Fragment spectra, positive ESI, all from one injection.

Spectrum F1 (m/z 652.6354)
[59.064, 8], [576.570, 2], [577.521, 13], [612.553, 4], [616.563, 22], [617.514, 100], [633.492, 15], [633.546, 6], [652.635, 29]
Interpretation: Reads as inorganic or metal-containing ion. Eluted at 8.0 min.

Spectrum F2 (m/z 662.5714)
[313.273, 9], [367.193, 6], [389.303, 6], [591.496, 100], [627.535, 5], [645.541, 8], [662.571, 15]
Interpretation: Ion formula probably C41H76NO5+. Eluted at 7.9 min.
Peak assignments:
  313.273 = C19H37O3+
  389.303 = C25H41O3+
  591.496 = C37H67O5+ (C4H9N lost)
  627.535 = C41H71O4+ (H2O + NH3 lost)
  662.571 = C41H76NO5+ precursor

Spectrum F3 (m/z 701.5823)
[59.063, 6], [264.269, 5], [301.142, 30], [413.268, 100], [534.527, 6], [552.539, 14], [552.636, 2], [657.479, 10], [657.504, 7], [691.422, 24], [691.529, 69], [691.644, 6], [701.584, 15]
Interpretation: Ion formula probably C43H77N2O5+. This ion alone may not settle the call. Some main peaks are unassigned, so the spectrum may be mixed. Eluted at 7.8 min.

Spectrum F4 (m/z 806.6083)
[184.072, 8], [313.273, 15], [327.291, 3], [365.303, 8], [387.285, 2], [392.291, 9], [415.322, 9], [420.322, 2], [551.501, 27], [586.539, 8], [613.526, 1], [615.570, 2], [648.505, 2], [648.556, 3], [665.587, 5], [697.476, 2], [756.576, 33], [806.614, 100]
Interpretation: Ion formula probably C47H85NO7P+. Eluted at 7.8 min.
Peak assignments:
  184.072 = C5H15NO4P+
  313.273 = C19H37O3+
  327.291 = C20H39O3+
  365.303 = C23H41O3+
  392.291 = C20H43NO4P+
  415.322 = C27H43O3+
  420.322 = C22H47NO4P+
  551.501 = C35H67O4+
  615.570 = C41H75O3+ (C6H10NO4P lost)
  665.587 = C45H77O3+ (C2H8NO4P lost)
  806.614 = C47H85NO7P+ precursor

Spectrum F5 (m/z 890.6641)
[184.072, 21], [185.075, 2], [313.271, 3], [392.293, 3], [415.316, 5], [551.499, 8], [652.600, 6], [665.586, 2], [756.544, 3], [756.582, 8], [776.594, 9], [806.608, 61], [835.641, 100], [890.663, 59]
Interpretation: Ion formula probably C52H93NO8P+. Eluted at 7.8 min.
Peak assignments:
  184.072 = C5H15NO4P+
  776.594 = C46H83NO6P+ (C6H10O2 lost)
  806.608 = C47H85NO7P+ (C5H8O lost)
  890.663 = C52H93NO8P+ precursor

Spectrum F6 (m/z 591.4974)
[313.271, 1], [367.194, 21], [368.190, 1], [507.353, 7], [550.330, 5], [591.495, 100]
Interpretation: Ion formula probably C35H68NaO5+. A better scan would help confirm this. Eluted at 7.8 min.

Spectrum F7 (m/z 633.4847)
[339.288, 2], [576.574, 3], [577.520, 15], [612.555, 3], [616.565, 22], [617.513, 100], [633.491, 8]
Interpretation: Composition C37H70KO5+; not identified further. This ion alone may not settle the call. Some main peaks are unassigned, so the spectrum may be mixed. Eluted at 8.0 min.

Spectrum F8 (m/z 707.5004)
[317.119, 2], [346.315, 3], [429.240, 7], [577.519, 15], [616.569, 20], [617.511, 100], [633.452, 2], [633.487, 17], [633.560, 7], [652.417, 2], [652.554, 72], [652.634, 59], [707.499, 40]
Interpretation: Composition C43H72KO5+; not identified further. This ion alone may not settle the call. Eluted at 8.0 min.

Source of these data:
Source: Mus musculus
Run details: material: retinal tissue; genotype: wild type; time: 1 year old
Data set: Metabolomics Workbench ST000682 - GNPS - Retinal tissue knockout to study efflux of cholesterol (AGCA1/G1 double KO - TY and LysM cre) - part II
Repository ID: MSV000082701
